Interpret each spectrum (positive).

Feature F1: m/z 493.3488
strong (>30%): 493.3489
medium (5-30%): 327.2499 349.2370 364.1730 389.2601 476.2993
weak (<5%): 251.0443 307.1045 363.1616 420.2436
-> The ion is C27H50NaO6+. It comes off at 3.2 min.

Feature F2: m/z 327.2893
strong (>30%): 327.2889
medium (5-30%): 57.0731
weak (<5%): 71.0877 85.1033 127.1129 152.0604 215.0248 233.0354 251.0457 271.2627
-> The ion is C20H39O3+. This scan alone may not settle the call. It comes off at 3.3 min.

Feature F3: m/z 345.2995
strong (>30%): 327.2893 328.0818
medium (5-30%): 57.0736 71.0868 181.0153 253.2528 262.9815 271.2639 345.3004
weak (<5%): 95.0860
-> Tentatively the lipid MG 17:0 (C20H40O4, [M+H]+). This scan alone may not settle the call. It comes off at 3.3 min.
Peak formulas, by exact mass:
  m/z 95.0860 C7H11+
  m/z 253.2528 C17H33O+ (C3H8O3 lost)
  m/z 271.2639 C17H35O2+ (C3H6O2 lost)
  m/z 327.2893 C20H39O3+ (H2O lost)
  m/z 345.3004 precursor

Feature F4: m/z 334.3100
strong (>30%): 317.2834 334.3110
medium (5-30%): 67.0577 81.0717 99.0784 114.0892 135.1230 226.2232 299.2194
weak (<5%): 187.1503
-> Best ion formula, uncertain: C22H40NO+. It comes off at 3.3 min.
Peak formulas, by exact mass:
  m/z 317.2834 C22H37O+ (NH3 lost)
  m/z 334.3110 precursor

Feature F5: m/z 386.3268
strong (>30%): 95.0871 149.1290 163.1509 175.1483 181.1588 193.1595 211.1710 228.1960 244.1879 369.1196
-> Best ion formula, uncertain: C22H44NO4+. It comes off at 3.3 min.

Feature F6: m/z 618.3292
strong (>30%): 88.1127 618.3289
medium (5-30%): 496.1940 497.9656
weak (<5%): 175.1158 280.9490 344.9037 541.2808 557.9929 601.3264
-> Formula candidates: C30H52NO10S+ (score 0.10, explains 61%). Fragments with one fitting formula: 88.1127 C5H14N+. It comes off at 3.4 min.

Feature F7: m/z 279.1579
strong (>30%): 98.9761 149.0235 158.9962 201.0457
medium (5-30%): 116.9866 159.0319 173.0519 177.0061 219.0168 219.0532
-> Reads as calcium adduct ion (CaC10H27N2O4+). It comes off at 3.4 min.

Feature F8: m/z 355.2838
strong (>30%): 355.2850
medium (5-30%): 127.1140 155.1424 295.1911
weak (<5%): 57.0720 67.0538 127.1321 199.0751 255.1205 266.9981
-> Best ion formula, uncertain: C21H39O4+. This scan alone may not settle the call. It comes off at 3.5 min.

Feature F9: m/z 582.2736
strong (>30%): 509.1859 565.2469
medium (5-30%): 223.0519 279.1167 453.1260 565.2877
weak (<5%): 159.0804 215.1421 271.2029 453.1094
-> Best ion formula, uncertain: C29H46NO7P2+. It comes off at 3.5 min.
Peak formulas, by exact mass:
  m/z 223.0519 C11H12O3P+
  m/z 279.1167 C22H15+
  m/z 453.1260 C21H27O7P2+
  m/z 509.1859 C25H35O7P2+ (C4H11N lost)
  m/z 565.2469 C29H43O7P2+ (NH3 lost)

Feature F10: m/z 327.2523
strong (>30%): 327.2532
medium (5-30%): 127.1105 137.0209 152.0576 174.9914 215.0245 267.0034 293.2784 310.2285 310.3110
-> Best ion formula, uncertain: C19H35O4+. The call may need more than this one scan. It comes off at 3.5 min.

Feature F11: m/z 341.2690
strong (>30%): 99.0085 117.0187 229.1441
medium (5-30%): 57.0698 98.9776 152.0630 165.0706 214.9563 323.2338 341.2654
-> Likely Bis(2-ethylhexyl), CCCCC(CC)COC(=O)C=CC(=O)OCC(CC)CCCC (C20H36O4, [M+H]+). It comes off at 3.5 min.
Peak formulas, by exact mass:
  m/z 57.0698 C4H9+ from *CCCC
  m/z 99.0085 C4H3O3+
  m/z 117.0187 C4H5O4+
  m/z 229.1441 C12H21O4+ from *OC(=O)C=CC(=O)OCC(CC)CCCC
  m/z 341.2654 precursor
Structure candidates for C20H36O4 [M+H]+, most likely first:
  0.78 Bis(2-ethylhexyl), CCCCC(CC)COC(=O)C=CC(=O)OCC(CC)CCCC
  0.22 not listed

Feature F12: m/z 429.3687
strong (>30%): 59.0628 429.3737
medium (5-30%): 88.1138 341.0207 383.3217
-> The ion is C24H49N2O4+. Another ion of the same compound would help confirm this. It comes off at 3.5 min.

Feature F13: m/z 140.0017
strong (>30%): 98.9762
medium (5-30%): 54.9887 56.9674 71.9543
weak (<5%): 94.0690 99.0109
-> Likely inorganic or metal-containing ion. It comes off at 3.6 min.

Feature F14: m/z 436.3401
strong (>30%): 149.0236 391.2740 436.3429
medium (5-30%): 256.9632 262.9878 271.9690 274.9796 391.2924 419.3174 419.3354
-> Likely formula C26H42O4 ([M+NH4]+, ion C26H46NO4+). It comes off at 3.6 min.

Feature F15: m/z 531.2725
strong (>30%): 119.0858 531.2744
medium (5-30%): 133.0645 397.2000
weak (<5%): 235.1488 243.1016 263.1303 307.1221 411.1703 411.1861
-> Best ion formula, uncertain: C33H39O6+. Another ion of the same compound would help confirm this. It comes off at 3.6 min.
Peak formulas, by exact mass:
  m/z 119.0858 C9H11+
  m/z 133.0645 C9H9O+
  m/z 235.1488 C18H19+
  m/z 243.1016 C15H15O3+
  m/z 397.2000 C24H29O5+
  m/z 531.2744 precursor

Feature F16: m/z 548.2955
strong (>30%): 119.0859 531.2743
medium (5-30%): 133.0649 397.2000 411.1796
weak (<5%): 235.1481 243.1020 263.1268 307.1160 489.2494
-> Likely formula C33H38O6 ([M+NH4]+, ion C33H42NO6+). It comes off at 3.6 min.
Peak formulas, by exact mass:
  m/z 119.0859 C9H11+
  m/z 133.0649 C9H9O+
  m/z 307.1160 C16H19O6+
  m/z 397.2000 C24H29O5+
  m/z 411.1796 C24H27O6+
  m/z 531.2743 C33H39O6+ (NH3 lost)

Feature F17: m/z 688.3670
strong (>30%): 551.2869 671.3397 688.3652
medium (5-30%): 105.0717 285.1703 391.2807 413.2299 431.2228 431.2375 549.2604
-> Formula candidates: C40H52FN3O4P+ (score 0.09, explains 100%). Precursor loses NH3 to 671.3397. It comes off at 3.7 min.

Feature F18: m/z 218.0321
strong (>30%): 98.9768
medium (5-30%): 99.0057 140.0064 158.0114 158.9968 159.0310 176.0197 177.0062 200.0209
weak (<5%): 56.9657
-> Reads as calcium adduct ion (CaC6H12NO5+). It comes off at 3.7 min.

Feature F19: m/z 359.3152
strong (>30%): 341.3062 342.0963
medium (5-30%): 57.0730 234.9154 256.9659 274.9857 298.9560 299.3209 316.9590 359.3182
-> Best ion formula, uncertain: C21H43O4+. It comes off at 3.7 min.

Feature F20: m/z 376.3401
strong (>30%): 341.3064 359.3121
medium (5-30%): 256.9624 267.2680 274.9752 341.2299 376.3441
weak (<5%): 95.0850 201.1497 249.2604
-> Tentatively the lipid MG 18:0 (C21H42O4, [M+NH4]+). This scan alone may not settle the call. It comes off at 3.7 min.
Peak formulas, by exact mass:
  m/z 95.0850 C7H11+
  m/z 201.1497 C11H21O3+
  m/z 267.2680 C18H35O+
  m/z 341.3064 C21H41O3+ (H2O + NH3 lost)
  m/z 376.3441 precursor

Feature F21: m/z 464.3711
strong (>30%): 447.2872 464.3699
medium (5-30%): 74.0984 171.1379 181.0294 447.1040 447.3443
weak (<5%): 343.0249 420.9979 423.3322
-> Likely siloxane background ion. This scan alone may not settle the call. It comes off at 3.8 min.

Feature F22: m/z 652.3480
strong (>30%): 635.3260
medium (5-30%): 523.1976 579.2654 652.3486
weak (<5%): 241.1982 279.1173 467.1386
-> Best ion formula, uncertain: C34H56NO7P2+. It comes off at 3.8 min.
Peak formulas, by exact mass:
  m/z 467.1386 C22H29O7P2+
  m/z 523.1976 C26H37O7P2+
  m/z 579.2654 C30H45O7P2+ (C4H11N lost)
  m/z 635.3260 C34H53O7P2+ (NH3 lost)
  m/z 652.3486 precursor

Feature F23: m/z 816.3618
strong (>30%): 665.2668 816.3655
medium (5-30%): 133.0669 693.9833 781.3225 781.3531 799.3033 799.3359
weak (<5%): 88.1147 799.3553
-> Precursor loses NH3 to 799.3359, H2O + NH3 to 781.3225. It comes off at 3.8 min.

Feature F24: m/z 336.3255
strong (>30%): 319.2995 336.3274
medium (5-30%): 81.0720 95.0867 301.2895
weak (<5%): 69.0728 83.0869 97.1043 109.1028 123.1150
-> The ion is C22H42NO+. This scan alone may not settle the call. It comes off at 3.8 min.
Peak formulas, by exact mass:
  m/z 95.0867 C7H11+
  m/z 301.2895 C22H37+ (H2O + NH3 lost)
  m/z 319.2995 C22H39O+ (NH3 lost)
  m/z 336.3274 precursor

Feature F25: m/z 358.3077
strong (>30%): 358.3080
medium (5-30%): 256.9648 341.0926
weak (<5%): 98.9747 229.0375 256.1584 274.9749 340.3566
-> The ion is C22H41NNaO+. Another ion of the same compound would help confirm this. It comes off at 3.8 min.

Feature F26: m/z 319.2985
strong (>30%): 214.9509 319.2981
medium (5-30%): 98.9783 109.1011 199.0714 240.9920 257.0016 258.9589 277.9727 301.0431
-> Best ion formula, uncertain: C22H39O+. This scan alone may not settle the call. It comes off at 3.9 min.

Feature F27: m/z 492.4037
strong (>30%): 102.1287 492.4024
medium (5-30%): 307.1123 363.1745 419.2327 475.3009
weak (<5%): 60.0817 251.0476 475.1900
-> Formula candidates: C30H54NO4+ (score 0.36, explains 47%). Fragments with one fitting formula: 102.1287 C6H16N+. It comes off at 4.0 min.

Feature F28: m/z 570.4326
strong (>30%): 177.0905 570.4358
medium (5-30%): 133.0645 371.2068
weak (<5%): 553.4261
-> Formula candidates: C32H60NO7+ (score 0.18, explains 78%). It comes off at 4.1 min.

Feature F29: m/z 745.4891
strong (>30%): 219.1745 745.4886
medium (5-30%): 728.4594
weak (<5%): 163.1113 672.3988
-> [M+NH4]+ of C44H61N3O6; best candidate, uncertain: CC(C)(C)c1cc(Cn2c(=O)n(Cc3cc(C(C)(C)C)c(O)c(C(C)(C)C)c3)c(=O)n(Cc3cc(C(C)(C)C)c(O)c(C(C)(C)C)c3)c2=O)ccc1O. It comes off at 4.3 min.
Peak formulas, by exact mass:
  m/z 163.1113 C11H15O+
  m/z 219.1745 C15H23O+
  m/z 728.4594 C44H62N3O6+ (NH3 lost)
  m/z 745.4886 precursor
Structure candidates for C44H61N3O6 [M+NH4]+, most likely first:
  0.67 CC(C)(C)c1cc(Cn2c(=O)n(Cc3cc(C(C)(C)C)c(O)c(C(C)(C)C)c3)c(=O)n(Cc3cc(C(C)(C)C)c(O)c(C(C)(C)C)c3)c2=O)ccc1O
  0.33 not listed

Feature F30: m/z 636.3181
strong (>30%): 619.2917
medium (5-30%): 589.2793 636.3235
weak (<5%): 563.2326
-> Formula candidates: C33H50NO9S+ (score 0.11, explains 100%). Precursor loses NH3 to 619.2917. It comes off at 4.4 min.

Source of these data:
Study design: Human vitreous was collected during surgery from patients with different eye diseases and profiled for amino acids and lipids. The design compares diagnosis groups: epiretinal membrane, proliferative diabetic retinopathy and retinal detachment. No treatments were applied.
Method: positive mode
Run type: pooled QC
Title: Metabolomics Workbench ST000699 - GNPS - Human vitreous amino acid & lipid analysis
